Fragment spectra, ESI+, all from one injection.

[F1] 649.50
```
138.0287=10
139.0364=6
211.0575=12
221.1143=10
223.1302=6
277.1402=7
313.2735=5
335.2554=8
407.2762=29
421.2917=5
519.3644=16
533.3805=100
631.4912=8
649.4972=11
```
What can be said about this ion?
No formula scored well. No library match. Elutes at 508 s.

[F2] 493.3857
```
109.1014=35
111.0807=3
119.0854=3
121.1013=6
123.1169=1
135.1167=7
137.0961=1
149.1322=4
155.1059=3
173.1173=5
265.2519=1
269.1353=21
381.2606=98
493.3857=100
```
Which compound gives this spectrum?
Low-mass fragments fit 135.1167 C10H15+, 109.1014 C8H13+. No formula scored well. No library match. Elutes at 509 s.

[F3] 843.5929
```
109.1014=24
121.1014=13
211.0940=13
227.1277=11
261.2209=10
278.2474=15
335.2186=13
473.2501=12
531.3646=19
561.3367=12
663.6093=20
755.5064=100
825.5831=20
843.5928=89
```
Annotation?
Low-mass fragments fit 109.1014 C8H13+. No formula scored well. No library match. Elutes at 509 s.

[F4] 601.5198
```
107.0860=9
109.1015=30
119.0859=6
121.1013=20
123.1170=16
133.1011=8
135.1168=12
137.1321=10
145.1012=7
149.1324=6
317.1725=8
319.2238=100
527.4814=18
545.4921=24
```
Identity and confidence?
Low-mass fragments fit 149.1324 C11H17+, 145.1012 C11H13+, 137.1321 C10H17+, 135.1168 C10H15+, 133.1011 C10H13+, 123.1170 C9H15+, 119.0859 C9H11+, 109.1015 C8H13+, 107.0860 C8H11+. No formula scored well. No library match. Elutes at 513 s.

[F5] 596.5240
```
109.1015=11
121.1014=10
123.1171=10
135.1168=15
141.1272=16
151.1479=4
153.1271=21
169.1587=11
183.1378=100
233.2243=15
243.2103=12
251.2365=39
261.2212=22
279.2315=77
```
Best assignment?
Low-mass fragments fit 169.1587 C11H21O+, 153.1271 C10H17O+, 141.1272 C9H17O+, 135.1168 C10H15+, 123.1171 C9H15+, 109.1015 C8H13+. No formula scored well. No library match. Elutes at 513 s.

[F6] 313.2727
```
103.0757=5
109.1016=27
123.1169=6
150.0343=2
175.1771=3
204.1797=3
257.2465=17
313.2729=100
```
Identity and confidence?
Low-mass fragments fit 123.1169 C9H15+, 109.1016 C8H13+, 103.0757 C5H11O2+. No formula scored well. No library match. Elutes at 514 s.

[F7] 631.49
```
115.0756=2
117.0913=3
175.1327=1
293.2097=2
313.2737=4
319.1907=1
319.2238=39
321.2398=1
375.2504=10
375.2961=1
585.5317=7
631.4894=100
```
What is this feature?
Low-mass fragments fit 117.0913 C6H13O2+. No formula scored well. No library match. Elutes at 515 s.

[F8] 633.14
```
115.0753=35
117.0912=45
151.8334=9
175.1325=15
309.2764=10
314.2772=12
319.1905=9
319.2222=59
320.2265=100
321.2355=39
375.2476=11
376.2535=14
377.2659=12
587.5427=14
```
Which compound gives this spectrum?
Low-mass fragments fit 117.0912 C6H13O2+, 115.0753 C6H11O2+. No formula scored well. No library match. Elutes at 516 s.

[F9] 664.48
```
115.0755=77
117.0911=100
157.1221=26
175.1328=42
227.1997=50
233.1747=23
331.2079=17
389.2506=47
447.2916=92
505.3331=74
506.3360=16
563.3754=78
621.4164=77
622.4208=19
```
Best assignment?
Low-mass fragments fit 157.1221 C9H17O2+, 117.0911 C6H13O2+, 115.0755 C6H11O2+. No formula scored well. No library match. Elutes at 519 s.

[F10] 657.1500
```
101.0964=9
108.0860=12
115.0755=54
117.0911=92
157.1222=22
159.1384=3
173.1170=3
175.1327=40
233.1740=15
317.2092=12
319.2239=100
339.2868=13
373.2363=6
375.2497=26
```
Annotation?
Low-mass fragments fit 157.1222 C9H17O2+, 117.0911 C6H13O2+, 115.0755 C6H11O2+, 101.0964 C6H13O+. No formula scored well. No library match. Elutes at 520 s.

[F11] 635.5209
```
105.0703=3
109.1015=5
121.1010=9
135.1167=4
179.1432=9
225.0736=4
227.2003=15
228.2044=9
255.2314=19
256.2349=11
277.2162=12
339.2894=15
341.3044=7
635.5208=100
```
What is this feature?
Low-mass fragments fit 135.1167 C10H15+, 109.1015 C8H13+, 105.0703 C8H9+. No formula scored well. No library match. Elutes at 521 s.

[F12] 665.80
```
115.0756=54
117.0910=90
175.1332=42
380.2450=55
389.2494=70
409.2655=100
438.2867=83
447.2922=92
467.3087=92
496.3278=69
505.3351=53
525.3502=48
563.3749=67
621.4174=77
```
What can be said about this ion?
Low-mass fragments fit 117.0910 C6H13O2+, 115.0756 C6H11O2+. No formula scored well. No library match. Elutes at 521 s.

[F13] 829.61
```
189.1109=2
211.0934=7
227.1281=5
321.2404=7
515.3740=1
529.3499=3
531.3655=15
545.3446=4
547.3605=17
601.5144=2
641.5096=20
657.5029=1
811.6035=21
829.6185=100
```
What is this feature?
No formula scored well. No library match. Elutes at 522 s.

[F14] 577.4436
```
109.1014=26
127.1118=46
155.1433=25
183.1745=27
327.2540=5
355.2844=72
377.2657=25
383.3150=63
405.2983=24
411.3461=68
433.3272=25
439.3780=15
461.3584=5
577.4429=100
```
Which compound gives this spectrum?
Low-mass fragments fit 155.1433 C10H19O+, 127.1118 C8H15O+, 109.1014 C8H13+. No formula scored well. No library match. Elutes at 529 s.

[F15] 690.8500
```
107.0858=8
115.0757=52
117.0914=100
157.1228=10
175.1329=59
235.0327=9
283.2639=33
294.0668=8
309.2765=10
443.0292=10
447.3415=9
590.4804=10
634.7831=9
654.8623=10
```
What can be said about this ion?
Low-mass fragments fit 157.1228 C9H17O2+, 117.0914 C6H13O2+, 115.0757 C6H11O2+, 107.0858 C8H11+. No formula scored well. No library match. Elutes at 531 s.

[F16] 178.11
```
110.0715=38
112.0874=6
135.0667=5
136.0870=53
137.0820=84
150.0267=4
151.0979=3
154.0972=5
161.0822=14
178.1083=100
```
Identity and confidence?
Low-mass fragments fit 161.0822 C8H9N4+, 137.0820 C6H9N4+, 136.0870 C7H10N3+. No formula scored well. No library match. Elutes at 533 s.

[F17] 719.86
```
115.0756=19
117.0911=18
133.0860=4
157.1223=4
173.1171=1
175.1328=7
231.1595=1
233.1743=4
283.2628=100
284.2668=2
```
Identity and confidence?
Low-mass fragments fit 117.0911 C6H13O2+, 115.0756 C6H11O2+. No formula scored well. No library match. Elutes at 541 s.

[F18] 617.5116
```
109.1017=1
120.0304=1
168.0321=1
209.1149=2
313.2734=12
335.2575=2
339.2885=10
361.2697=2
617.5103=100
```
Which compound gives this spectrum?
Low-mass fragments fit 109.1017 C8H13+. No formula scored well. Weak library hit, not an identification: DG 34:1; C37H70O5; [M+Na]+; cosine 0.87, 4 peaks. Elutes at 563 s.

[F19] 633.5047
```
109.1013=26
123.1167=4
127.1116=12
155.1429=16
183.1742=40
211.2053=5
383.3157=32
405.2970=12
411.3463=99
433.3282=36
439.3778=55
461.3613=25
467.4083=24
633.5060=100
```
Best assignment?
Low-mass fragments fit 155.1429 C10H19O+, 127.1116 C8H15O+, 109.1013 C8H13+. No formula scored well. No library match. Elutes at 569 s.

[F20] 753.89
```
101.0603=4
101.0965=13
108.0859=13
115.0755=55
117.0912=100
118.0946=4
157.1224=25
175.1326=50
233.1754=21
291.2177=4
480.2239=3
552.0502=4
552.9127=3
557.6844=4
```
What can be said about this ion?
Low-mass fragments fit 157.1224 C9H17O2+, 117.0912 C6H13O2+, 115.0755 C6H11O2+, 101.0965 C6H13O+. No formula scored well. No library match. Elutes at 570 s.

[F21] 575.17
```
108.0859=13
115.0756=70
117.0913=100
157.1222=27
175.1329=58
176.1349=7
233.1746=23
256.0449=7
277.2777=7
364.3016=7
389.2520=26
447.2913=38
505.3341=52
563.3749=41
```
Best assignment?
Low-mass fragments fit 157.1222 C9H17O2+, 117.0913 C6H13O2+, 115.0756 C6H11O2+. No formula scored well. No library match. Elutes at 571 s.

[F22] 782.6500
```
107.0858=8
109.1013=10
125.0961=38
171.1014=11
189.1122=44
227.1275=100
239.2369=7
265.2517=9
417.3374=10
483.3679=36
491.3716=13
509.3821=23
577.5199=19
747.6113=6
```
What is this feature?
Low-mass fragments fit 171.1014 C9H15O3+, 125.0961 C8H13O+, 109.1013 C8H13+, 107.0858 C8H11+. No formula scored well. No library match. Elutes at 577 s.

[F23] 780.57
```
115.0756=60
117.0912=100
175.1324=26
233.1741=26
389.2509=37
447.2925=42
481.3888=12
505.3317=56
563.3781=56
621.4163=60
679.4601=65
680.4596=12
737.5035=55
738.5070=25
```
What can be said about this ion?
Low-mass fragments fit 117.0912 C6H13O2+, 115.0756 C6H11O2+. No formula scored well. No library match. Elutes at 591 s.

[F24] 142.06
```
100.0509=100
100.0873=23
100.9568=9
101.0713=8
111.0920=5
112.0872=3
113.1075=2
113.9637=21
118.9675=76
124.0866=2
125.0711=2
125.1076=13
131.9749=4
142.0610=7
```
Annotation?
No formula scored well. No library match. Elutes at 592 s.

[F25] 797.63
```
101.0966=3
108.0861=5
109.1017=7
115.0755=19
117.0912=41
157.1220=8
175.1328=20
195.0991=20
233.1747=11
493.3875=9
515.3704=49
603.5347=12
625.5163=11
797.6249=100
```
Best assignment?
Low-mass fragments fit 157.1220 C9H17O2+, 117.0912 C6H13O2+, 115.0755 C6H11O2+, 109.1017 C8H13+, 101.0966 C6H13O+. No formula scored well. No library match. Elutes at 596 s.

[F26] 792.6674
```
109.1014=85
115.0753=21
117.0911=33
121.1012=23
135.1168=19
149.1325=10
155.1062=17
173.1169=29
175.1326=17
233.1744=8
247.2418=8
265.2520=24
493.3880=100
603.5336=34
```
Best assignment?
Low-mass fragments fit 149.1325 C11H17+, 135.1168 C10H15+, 117.0911 C6H13O2+, 115.0753 C6H11O2+, 109.1014 C8H13+. No formula scored well. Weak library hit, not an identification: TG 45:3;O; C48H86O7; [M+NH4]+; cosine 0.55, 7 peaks. Elutes at 601 s.

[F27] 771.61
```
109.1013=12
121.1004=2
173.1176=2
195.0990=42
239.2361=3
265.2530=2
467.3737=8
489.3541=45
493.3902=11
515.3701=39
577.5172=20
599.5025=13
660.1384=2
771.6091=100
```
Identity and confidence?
Low-mass fragments fit 173.1176 C9H17O3+, 109.1013 C8H13+. No formula scored well. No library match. Elutes at 602 s.

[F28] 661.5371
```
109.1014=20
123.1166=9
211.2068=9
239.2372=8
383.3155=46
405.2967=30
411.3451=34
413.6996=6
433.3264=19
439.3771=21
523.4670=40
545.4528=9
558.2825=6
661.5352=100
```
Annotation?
Low-mass fragments fit 123.1166 C9H15+, 109.1014 C8H13+. No formula scored well. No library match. Elutes at 610 s.

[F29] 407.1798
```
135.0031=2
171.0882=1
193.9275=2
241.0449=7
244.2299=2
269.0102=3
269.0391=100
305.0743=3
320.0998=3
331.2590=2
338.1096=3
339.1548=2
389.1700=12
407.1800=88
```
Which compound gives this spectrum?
No formula scored well. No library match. Elutes at 610 s.

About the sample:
Organisms in the study include: Homo sapiens, Felis catus
Instrument: qExactive
Extract: 70% methanol swab extract
Method: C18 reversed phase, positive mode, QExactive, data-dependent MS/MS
Title: Fermentation Festival Samples GNPS
Tags: Fermentation
Accession: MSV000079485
